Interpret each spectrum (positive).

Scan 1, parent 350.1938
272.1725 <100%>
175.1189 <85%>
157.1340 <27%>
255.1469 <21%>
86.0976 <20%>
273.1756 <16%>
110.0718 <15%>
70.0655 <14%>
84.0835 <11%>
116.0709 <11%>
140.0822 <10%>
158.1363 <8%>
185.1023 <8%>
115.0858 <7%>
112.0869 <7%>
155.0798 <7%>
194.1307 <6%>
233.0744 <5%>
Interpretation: Low-mass fragments fit 157.1340 C8H17N2O+, 116.0709 C5H10NO2+, 115.0858 C5H11N2O+, 70.0655 C4H8N+. Observed at 1.8 min.

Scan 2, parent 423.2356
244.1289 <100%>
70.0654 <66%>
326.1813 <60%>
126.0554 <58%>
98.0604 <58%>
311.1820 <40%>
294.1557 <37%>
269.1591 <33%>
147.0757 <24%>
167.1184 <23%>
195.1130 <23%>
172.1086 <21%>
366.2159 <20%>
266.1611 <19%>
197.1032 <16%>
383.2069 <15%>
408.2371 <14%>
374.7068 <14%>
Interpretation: Low-mass fragments fit 167.1184 C9H15N2O+, 147.0757 C5H11N2O3+, 126.0554 C6H8NO2+, 98.0604 C5H8NO+, 70.0654 C4H8N+. Observed at 1.8 min.

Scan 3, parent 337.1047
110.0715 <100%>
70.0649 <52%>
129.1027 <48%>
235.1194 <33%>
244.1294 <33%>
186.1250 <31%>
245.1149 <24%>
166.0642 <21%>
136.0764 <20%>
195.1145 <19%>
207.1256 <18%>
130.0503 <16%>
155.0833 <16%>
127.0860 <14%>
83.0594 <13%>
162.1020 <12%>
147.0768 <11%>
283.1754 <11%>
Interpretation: Low-mass fragments fit 162.1020 C9H12N3+, 136.0764 C8H10NO+, 130.0503 C5H8NO3+, 129.1027 C6H13N2O+, 70.0649 C4H8N+. Observed at 1.8 min.

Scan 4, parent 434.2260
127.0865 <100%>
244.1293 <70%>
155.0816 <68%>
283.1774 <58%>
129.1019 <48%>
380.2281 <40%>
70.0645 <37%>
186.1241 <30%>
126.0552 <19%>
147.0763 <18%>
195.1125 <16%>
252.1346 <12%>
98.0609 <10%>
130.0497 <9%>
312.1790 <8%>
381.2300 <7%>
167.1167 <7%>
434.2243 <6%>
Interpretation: Low-mass fragments fit 130.0497 C5H8NO3+, 126.0552 C6H8NO2+, 98.0609 C5H8NO+, 70.0645 C4H8N+. Observed at 1.8 min.

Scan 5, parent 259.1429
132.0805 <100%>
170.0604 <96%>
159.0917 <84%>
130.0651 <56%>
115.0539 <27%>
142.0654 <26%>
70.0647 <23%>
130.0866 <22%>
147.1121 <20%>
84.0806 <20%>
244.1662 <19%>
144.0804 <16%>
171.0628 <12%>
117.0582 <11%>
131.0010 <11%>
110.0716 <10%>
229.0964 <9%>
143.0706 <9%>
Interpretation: Low-mass fragments fit 144.0804 C10H10N+, 142.0654 C10H8N+, 132.0805 C9H10N+, 130.0866 C6H12NO2+, 130.0651 C9H8N+, 115.0539 C9H7+, 84.0806 C5H10N+, 70.0647 C4H8N+. Formula candidates: C15H19N2O2+ 0.32. Observed at 1.9 min.

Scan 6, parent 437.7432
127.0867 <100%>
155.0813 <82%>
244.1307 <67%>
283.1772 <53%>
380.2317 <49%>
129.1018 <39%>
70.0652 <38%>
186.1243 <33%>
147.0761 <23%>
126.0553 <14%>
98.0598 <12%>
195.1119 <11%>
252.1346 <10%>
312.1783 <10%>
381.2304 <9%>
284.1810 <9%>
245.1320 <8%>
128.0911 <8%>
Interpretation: Low-mass fragments fit 147.0761 C5H11N2O3+, 126.0553 C6H8NO2+, 70.0652 C4H8N+. Observed at 2.0 min.

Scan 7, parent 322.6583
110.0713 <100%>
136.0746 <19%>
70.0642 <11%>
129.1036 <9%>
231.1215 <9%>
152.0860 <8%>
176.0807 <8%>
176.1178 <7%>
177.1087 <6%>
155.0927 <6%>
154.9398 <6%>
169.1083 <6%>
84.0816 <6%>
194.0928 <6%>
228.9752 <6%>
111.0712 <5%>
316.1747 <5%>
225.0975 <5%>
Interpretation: Low-mass fragments fit 84.0816 C5H10N+, 70.0642 C4H8N+. Observed at 2.1 min.

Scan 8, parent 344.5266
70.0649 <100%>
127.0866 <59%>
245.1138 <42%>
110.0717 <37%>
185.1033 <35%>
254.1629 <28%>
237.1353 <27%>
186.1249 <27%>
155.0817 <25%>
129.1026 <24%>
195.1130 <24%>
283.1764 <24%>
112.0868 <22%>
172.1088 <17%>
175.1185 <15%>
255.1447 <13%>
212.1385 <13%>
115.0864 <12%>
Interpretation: Low-mass fragments fit 129.1026 C6H13N2O+, 115.0864 C5H11N2O+, 70.0649 C4H8N+. Observed at 2.1 min.

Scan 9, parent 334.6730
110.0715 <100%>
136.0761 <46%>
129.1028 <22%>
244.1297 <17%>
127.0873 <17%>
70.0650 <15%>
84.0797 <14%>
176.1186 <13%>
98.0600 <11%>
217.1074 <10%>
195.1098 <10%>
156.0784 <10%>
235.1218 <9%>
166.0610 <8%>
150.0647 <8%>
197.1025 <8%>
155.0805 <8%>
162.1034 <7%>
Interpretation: Low-mass fragments fit 129.1028 C6H13N2O+, 127.0873 C6H11N2O+, 84.0797 C5H10N+, 70.0650 C4H8N+. Observed at 2.1 min.

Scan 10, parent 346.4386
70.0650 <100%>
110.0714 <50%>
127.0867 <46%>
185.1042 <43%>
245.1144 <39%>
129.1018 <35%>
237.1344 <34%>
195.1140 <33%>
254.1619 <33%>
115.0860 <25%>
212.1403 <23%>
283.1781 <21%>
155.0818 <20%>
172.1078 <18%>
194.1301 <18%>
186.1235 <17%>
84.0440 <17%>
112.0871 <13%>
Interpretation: Low-mass fragments fit 115.0860 C5H11N2O+, 84.0440 C4H6NO+, 70.0650 C4H8N+. Observed at 2.1 min.

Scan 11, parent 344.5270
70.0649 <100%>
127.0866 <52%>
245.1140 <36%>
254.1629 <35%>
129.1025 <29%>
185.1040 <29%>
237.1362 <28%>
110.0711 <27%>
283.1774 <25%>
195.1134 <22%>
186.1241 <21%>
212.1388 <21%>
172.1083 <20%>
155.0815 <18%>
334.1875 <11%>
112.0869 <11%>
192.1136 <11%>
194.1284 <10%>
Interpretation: Low-mass fragments fit 129.1025 C6H13N2O+, 70.0649 C4H8N+. Observed at 2.1 min.

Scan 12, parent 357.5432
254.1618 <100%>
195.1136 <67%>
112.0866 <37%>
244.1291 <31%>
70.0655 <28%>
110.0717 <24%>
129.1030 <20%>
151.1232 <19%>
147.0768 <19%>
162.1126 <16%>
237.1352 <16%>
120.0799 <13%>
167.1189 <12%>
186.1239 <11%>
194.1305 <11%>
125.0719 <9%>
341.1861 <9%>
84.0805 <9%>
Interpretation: Low-mass fragments fit 151.1232 C9H15N2+, 129.1030 C6H13N2O+, 125.0719 C6H9N2O+, 84.0805 C5H10N+, 70.0655 C4H8N+. Observed at 2.2 min.

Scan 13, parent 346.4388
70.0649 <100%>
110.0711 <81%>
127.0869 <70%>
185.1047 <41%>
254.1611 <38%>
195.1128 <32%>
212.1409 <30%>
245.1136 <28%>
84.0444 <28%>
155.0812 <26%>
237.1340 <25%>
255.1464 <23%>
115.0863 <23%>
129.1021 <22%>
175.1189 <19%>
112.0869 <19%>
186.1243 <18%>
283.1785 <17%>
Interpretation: Low-mass fragments fit 127.0869 C6H11N2O+, 115.0863 C5H11N2O+, 84.0444 C4H6NO+, 70.0649 C4H8N+. Observed at 2.2 min.

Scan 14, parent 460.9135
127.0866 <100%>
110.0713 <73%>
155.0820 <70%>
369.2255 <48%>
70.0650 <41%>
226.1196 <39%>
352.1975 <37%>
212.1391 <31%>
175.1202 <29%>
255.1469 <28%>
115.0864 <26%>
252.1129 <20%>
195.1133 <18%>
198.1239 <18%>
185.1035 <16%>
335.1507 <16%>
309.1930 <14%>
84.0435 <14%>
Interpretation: Low-mass fragments fit 115.0864 C5H11N2O+, 70.0650 C4H8N+. Observed at 2.2 min.

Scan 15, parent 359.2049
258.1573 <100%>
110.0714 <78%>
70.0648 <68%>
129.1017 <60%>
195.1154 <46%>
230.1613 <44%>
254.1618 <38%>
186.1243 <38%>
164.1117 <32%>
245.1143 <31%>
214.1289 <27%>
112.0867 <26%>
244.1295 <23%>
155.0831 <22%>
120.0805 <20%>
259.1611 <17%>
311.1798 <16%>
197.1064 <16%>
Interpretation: Precursor loses C5H7NO3 to 230.1613. Low-mass fragments fit 120.0805 C8H10N+, 70.0648 C4H8N+. Observed at 2.2 min.

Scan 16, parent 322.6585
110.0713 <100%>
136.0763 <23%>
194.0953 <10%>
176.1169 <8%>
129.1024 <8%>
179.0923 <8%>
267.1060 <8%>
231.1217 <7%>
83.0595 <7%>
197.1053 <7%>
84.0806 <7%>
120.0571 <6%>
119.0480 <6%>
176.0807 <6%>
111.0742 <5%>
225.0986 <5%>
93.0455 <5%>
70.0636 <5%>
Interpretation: Low-mass fragments fit 84.0806 C5H10N+. Observed at 2.2 min.

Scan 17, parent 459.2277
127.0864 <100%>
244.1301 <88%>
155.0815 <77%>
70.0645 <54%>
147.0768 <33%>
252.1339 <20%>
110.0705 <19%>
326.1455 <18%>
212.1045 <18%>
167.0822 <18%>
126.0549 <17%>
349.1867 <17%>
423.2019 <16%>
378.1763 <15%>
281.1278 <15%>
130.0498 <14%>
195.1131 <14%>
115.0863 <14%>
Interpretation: Low-mass fragments fit 130.0498 C5H8NO3+, 115.0863 C5H11N2O+, 110.0705 C5H8N3+, 70.0645 C4H8N+. Observed at 2.3 min.

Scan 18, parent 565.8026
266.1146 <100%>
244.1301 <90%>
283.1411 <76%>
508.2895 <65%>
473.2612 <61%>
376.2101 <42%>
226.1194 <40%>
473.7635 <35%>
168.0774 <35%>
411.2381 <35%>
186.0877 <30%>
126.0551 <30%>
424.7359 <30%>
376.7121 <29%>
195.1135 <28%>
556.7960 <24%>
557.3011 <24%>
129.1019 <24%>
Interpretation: Unknown. Observed at 2.3 min.

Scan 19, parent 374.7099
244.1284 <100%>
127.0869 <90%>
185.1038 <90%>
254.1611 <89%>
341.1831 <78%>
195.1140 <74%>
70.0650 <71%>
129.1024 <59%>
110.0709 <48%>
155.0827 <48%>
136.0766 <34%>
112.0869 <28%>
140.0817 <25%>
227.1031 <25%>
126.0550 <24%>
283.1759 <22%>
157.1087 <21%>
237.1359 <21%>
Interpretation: Low-mass fragments fit 136.0766 C8H10NO+, 127.0869 C6H11N2O+, 70.0650 C4H8N+. Observed at 2.3 min.

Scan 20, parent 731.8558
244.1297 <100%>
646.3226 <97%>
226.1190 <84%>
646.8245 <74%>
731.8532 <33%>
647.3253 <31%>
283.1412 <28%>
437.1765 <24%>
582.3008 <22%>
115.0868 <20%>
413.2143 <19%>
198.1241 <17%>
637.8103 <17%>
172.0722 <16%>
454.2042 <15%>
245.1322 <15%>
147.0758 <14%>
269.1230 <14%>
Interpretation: Low-mass fragments fit 147.0758 C5H11N2O3+, 115.0868 C5H11N2O+. Observed at 2.3 min.

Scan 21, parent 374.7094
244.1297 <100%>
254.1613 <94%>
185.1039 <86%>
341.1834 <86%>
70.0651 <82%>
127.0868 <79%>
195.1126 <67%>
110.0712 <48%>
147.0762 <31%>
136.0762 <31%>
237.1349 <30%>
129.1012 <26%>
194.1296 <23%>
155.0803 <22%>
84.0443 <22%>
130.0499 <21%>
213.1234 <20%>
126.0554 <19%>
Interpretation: Low-mass fragments fit 136.0762 C8H10NO+, 130.0499 C5H8NO3+, 126.0554 C6H8NO2+, 84.0443 C4H6NO+, 70.0651 C4H8N+. Observed at 2.3 min.

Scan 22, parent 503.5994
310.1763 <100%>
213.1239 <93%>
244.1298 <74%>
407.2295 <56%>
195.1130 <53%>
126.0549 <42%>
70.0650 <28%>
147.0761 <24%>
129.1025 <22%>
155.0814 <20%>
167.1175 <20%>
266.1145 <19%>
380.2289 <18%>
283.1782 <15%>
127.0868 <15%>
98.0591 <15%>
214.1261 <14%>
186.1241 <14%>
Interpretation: Low-mass fragments fit 147.0761 C5H11N2O3+, 129.1025 C6H13N2O+, 70.0650 C4H8N+. Observed at 2.3 min.

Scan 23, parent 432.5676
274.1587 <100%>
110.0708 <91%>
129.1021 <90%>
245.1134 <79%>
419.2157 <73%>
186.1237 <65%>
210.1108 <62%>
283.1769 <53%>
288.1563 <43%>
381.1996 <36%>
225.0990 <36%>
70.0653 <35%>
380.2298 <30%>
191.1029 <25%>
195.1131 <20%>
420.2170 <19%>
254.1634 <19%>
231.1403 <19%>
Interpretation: Low-mass fragments fit 110.0708 C5H8N3+, 70.0653 C4H8N+. Observed at 2.3 min.

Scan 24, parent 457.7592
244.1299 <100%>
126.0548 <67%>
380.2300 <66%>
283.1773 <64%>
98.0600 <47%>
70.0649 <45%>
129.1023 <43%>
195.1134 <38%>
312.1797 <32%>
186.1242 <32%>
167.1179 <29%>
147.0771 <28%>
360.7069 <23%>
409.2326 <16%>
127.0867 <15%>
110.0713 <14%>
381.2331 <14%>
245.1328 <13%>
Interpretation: Low-mass fragments fit 70.0649 C4H8N+. Observed at 2.3 min.

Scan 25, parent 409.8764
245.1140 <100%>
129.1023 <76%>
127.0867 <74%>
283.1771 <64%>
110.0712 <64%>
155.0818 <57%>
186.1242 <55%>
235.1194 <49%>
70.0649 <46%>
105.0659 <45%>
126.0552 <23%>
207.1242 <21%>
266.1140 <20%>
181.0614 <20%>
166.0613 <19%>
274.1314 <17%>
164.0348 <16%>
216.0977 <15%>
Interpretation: Low-mass fragments fit 126.0552 C6H8NO2+, 70.0649 C4H8N+. Observed at 2.3 min.

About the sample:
Sample origin: Homo sapiens
MS platform: maXis
Time: time point 4
Extract: methanol
Material: saliva
Title: SEED - Saliva Metabolomics
Repository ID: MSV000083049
